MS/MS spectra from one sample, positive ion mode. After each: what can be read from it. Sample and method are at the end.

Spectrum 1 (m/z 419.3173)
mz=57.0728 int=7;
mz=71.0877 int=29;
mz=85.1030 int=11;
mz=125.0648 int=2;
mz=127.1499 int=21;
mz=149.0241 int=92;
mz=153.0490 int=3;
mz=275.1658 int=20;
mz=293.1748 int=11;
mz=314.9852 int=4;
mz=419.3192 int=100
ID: C26H43O4+; most likely C26H42O4 as [M+H]+. No structure assigned. This scan alone may not settle the call. Confidence 0.79. Retention time: 5.0 min.
Annotated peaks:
- 149.0241: C8H5O3+
- 275.1658: C17H23O3+ (C9H20O lost)
- 293.1748: C17H25O4+ (C9H18 lost)
- 419.3192: C26H43O4+ (precursor)
Structure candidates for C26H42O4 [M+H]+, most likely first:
- Diisononyl phthalate, CC(C)CCCCCCOC(=O)c1ccccc1C(=O)OCCCCCCC(C)C, p=0.09
- bis(4,5-dimethylheptyl) benzene-1,2-dicarboxylate, CCC(C)C(C)CCCOC(=O)c1ccccc1C(=O)OCCCC(C)C(C)CC, p=0.04
- bis(4,6-dimethylheptyl) benzene-1,2-dicarboxylate, CC(C)CC(C)CCCOC(=O)c1ccccc1C(=O)OCCCC(C)CC(C)C, p=0.03
- Octyl decyl phthalate, CCCCCCCCCCOC(=O)c1ccccc1C(=O)OCCCCCCCC, p=0.03
- other, p=0.81

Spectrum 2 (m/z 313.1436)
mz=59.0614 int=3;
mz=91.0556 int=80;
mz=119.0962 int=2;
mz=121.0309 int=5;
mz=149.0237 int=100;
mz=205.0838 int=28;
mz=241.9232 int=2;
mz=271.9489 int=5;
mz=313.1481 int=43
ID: Likely Benzyl butyl phthalate, CCCCOC(=O)c1ccccc1C(=O)OCc1ccccc1 or a close isomer (C19H20O4, [M+H]+). Class: Benzene and substituted derivatives. Confidence 0.81. Retention time: 5.1 min.
Annotated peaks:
- 91.0556: C7H7+
- 149.0237: C8H5O3+ (C11H16O lost)
Structure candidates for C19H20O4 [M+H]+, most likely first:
- Benzyl butyl phthalate, CCCCOC(=O)c1ccccc1C(=O)OCc1ccccc1, p=0.45
- other, p=0.55

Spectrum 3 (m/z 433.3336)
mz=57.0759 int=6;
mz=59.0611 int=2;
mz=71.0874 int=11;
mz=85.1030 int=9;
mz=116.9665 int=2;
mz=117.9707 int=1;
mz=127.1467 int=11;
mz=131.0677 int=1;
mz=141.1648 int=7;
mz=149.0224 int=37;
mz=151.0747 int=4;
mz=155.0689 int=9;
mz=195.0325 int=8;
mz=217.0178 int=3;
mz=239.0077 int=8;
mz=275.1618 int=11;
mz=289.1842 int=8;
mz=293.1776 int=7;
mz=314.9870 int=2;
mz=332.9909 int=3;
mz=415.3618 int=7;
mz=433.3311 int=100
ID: The ion is C27H45O4+. This scan alone may not settle the call. Retention time: 5.1 min.

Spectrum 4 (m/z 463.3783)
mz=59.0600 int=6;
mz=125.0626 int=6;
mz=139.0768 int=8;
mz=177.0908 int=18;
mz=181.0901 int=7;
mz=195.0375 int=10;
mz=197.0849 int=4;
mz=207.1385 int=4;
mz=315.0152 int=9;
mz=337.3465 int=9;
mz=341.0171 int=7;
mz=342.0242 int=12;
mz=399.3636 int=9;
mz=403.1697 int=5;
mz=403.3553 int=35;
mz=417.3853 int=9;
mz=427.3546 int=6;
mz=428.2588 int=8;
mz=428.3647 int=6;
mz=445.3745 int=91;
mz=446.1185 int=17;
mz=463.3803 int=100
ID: C29H51O4+; most likely C29H50O4 as [M+H]+. No structure assigned. Retention time: 5.1 min.

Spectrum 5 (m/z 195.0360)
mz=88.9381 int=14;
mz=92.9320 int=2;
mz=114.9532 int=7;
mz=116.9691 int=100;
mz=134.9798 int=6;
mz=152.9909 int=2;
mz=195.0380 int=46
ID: Reads as inorganic or metal-containing ion. Confidence 0.80. Retention time: 5.1 min.

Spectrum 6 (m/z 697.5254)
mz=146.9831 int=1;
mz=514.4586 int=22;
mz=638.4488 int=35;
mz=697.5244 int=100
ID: The ion is C37H75N2NaO6P+. Retention time: 5.2 min.

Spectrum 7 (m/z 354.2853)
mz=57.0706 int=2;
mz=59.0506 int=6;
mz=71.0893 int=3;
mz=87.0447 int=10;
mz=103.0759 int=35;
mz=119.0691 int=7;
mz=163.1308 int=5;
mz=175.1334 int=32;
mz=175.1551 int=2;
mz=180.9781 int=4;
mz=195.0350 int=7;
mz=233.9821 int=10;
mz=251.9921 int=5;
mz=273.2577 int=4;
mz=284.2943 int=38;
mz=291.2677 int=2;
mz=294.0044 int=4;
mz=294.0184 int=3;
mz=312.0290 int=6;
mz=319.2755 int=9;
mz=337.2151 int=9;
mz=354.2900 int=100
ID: Tentative composition C17H40NO6+. This scan alone may not settle the call. Retention time: 5.2 min.

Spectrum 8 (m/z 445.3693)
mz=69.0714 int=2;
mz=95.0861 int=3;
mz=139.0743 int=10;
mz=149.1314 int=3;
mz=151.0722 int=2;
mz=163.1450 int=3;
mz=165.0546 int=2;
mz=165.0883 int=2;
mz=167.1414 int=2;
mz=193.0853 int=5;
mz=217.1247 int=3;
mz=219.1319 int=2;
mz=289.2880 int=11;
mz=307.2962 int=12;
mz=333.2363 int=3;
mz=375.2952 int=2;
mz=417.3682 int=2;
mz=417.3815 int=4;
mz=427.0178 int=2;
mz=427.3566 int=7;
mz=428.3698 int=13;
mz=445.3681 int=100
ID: Tentative composition C29H49O3+. This scan alone may not settle the call. Retention time: 5.2 min.

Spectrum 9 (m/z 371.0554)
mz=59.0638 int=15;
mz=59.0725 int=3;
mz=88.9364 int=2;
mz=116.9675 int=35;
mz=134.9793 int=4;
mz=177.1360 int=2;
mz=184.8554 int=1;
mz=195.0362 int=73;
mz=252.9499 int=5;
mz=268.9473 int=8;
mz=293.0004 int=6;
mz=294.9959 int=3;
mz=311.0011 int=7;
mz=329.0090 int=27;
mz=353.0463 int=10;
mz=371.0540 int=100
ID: Reads as metal adduct ion. This scan alone may not settle the call. Confidence 0.72. Retention time: 5.2 min.

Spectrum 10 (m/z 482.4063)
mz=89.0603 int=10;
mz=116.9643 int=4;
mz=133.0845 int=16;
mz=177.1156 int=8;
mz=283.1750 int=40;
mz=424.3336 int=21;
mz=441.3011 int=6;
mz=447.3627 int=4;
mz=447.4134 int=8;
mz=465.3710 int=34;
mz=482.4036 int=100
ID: The ion is C25H56NO7+. This scan alone may not settle the call. Retention time: 5.2 min.

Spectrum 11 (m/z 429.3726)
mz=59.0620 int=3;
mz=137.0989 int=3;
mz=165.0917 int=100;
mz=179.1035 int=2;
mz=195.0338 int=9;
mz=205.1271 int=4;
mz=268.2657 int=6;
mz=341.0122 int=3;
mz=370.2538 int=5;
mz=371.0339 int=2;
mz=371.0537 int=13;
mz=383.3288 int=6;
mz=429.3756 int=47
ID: Tentative composition C29H49O2+. This scan alone may not settle the call. Confidence 0.76. Retention time: 5.3 min.
Annotated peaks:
- 165.0917: C10H13O2+
- 429.3756: C29H49O2+ (precursor)

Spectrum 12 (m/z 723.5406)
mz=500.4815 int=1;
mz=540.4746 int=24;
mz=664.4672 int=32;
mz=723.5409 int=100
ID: A weak lead: SM 34:2;O2, C39H77N2O6P, [M+Na]+. Confidence 0.55. Retention time: 5.4 min.
Annotated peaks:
- 664.4672: C36H68NNaO6P+ (C3H9N lost)
- 723.5409: C39H77N2NaO6P+ (precursor)

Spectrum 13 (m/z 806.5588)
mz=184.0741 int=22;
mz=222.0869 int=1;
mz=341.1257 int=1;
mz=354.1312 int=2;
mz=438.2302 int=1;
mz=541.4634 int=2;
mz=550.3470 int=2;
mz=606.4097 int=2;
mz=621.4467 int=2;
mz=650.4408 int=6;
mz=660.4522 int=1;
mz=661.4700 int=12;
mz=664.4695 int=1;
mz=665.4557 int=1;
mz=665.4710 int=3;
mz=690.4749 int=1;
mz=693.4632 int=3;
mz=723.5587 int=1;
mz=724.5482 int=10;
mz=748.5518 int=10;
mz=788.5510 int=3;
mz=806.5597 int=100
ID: Tentative composition C42H81NO11P+. Confidence 0.51. Retention time: 5.4 min.
Annotated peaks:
- 184.0741: C5H15NO4P+
- 341.1257: C16H21O8+
- 438.2302: C26H32NO5+
- 650.4408: C33H65NO9P+ (C9H16O2 lost)
- 690.4749: C36H69NO9P+ (C6H12O2 lost)
- 724.5482: C38H79NO9P+ (C4H2O2 lost)
- 748.5518: C40H79NO9P+ (C2H2O2 lost)
- 788.5510: C42H79NO10P+ (H2O lost)
- 806.5597: C42H81NO11P+ (precursor)

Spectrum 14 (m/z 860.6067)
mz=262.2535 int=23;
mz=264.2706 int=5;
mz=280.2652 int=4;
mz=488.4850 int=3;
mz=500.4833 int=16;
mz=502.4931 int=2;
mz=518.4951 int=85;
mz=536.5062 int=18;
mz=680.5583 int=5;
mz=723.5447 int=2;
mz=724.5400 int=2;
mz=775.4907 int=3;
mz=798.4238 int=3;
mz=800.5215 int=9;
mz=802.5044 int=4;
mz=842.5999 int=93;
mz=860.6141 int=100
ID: A weak lead: Hex2Cer 34:2;O2, C46H85NO13, [M+H]+. Confidence 0.82. Retention time: 5.4 min.
Annotated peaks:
- 262.2535: C18H32N+
- 264.2706: C18H34N+
- 280.2652: C18H34NO+
- 500.4833: C34H62NO+
- 518.4951: C34H64NO2+
- 536.5062: C34H66NO3+
- 842.5999: C46H84NO12+ (H2O lost)
- 860.6141: C46H86NO13+ (precursor)

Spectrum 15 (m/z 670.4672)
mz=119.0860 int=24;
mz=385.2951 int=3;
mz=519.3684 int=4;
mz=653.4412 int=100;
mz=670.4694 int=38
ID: C40H64NO7+; most likely C40H60O7 as [M+NH4]+. No structure assigned. Confidence 0.79. Retention time: 5.5 min.
Annotated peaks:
- 119.0860: C9H11+
- 519.3684: C31H51O6+ (C9H13NO lost)
- 653.4412: C40H61O7+ (NH3 lost)
- 670.4694: C40H64NO7+ (precursor)
Structure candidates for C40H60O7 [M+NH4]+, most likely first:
- CCCCCCCCCCCCCCCCCC(=O)OCC(O)C1OC(c2ccc(C)cc2)OC2COC(c3ccc(C)cc3)OC21, p=0.30
- CCCCCCCCCCCCCCCCCC(=O)OCC(O)C1OC(c2ccc(C)c(C)c2)OC2COC(c3ccccc3)OC21 (in silico), p=0.03
- CCCCCCCCCCCCCCCC(=O)OCC(O)C1OC(c2ccc(CC)cc2)OC2COC(c3ccc(CC)cc3)OC21 (in silico), p=0.03
- other, p=0.64

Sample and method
Sample origin: Homo sapiens
Material: fasted plasma
Method: positive mode QTOF
Clinical group: bipolar disorder (type I)
Study: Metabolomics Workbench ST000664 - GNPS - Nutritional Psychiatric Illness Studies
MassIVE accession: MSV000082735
